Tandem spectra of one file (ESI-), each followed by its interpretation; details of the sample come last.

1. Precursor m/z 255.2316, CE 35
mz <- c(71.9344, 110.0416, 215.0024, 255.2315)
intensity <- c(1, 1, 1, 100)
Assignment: Best ion formula, uncertain: C16H31O2-. Retention 4.2 min.

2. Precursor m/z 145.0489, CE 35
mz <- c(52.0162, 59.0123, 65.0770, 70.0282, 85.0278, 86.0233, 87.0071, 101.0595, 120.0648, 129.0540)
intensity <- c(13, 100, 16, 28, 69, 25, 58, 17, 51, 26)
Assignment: Losses from the precursor: CO2 to 101.0595, C2H4O2 to 85.0278. No confident formula. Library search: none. Retention 4.2 min.

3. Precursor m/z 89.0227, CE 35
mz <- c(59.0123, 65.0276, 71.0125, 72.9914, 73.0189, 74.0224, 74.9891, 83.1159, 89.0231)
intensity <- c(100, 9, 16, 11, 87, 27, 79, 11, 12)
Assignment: Losses from the precursor: H2O to 71.0125, CH2O to 59.0123. No confident formula. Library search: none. Retention 4.2 min.

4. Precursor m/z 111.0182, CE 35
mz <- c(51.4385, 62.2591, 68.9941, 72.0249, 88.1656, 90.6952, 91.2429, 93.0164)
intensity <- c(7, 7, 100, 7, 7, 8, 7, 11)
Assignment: Likely inorganic or metal-containing ion. A better scan would help confirm this. Estimated probability 0.78. Retention 4.2 min.

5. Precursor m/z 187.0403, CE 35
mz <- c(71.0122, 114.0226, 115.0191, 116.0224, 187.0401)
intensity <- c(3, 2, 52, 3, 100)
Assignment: Ranked ion formulas (unconfirmed): C11H7O3- (score 0.38, explains 46%). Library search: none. Retention 4.2 min.

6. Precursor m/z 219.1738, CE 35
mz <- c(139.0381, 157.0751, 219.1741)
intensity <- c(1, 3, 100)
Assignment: Best ion formula, uncertain: C15H23O-. A better scan would help confirm this. Retention 4.3 min.

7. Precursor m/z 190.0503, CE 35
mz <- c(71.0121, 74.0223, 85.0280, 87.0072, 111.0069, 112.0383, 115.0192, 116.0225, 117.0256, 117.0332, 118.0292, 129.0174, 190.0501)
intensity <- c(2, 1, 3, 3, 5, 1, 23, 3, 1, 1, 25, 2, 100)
ion <- c(NA, NA, NA, NA, NA, NA, NA, NA, NA, NA, "C7H4NO- (loss of C3H4O2)", NA, "C10H8NO3- (precursor)")
Assignment: Likely formula C10H9NO3 ([M-H]-, ion C10H8NO3-). Estimated probability 0.70. Retention 4.3 min.

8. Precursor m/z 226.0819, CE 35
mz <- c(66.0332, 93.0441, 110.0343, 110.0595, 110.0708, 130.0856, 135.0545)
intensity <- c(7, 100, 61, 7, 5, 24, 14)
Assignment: Likely Deoxycytidine, N=c1ccn(C2CC(O)C(CO)O2)c(O)n1 (C9H13N3O4, [M-H]-). Retention 4.4 min.

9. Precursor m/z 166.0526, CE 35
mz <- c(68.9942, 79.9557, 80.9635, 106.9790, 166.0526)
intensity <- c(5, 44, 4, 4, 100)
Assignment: Likely inorganic or metal-containing ion. A better scan would help confirm this. Estimated probability 0.78. Retention 4.4 min.

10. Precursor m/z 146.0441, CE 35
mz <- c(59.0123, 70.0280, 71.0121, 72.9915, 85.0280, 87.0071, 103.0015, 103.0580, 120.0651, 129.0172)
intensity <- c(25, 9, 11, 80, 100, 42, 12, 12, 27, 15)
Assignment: Losses from the precursor: NH3 to 129.0172, C2H5NO2 to 71.0121. No confident formula. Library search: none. Retention 4.4 min.

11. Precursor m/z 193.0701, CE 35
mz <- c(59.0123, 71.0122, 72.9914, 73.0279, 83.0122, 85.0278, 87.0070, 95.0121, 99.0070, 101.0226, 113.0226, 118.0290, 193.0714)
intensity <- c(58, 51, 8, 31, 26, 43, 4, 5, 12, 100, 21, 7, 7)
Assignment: Best ion formula, uncertain: C7H13O6-. This spectrum alone may not be enough to confirm it. Some main peaks are unassigned, so the spectrum may be mixed. Retention 4.4 min.

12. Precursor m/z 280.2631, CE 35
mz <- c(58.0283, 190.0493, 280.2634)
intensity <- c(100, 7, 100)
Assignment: Best ion formula, uncertain: C18H34NO-. Retention 4.5 min.

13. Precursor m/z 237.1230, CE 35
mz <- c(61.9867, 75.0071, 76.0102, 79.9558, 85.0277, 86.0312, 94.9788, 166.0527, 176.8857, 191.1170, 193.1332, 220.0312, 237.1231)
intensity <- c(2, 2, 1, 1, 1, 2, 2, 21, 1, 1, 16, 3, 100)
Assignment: Best ion formula, uncertain: C12H17N2O3-. A better scan would help confirm this. Retention 4.5 min.

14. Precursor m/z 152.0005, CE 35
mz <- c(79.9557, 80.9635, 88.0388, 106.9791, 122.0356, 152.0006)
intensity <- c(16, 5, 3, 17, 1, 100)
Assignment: Losses from the precursor: CH3NO to 106.9791. No confident formula. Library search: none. Retention 4.5 min.

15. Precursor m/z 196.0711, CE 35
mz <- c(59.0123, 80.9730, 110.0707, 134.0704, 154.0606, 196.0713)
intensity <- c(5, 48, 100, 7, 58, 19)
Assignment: [M-H]- of C8H11N3O3; best candidate, uncertain: N-Acetylhistidine, CC(=O)NC(Cc1cnc[nH]1)C(=O)O. Retention 4.6 min.

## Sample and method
Organism or sample type: Mus musculus
Instrument: Thermo Q Exactive Orbitrap
Treatment: 13C-glucose infusion of dam for 3 hours
Time: embryonic day 10
Material: maternal serum
Health: normal pregnancy (euglycemic)
Genotype: wild type dam
Title: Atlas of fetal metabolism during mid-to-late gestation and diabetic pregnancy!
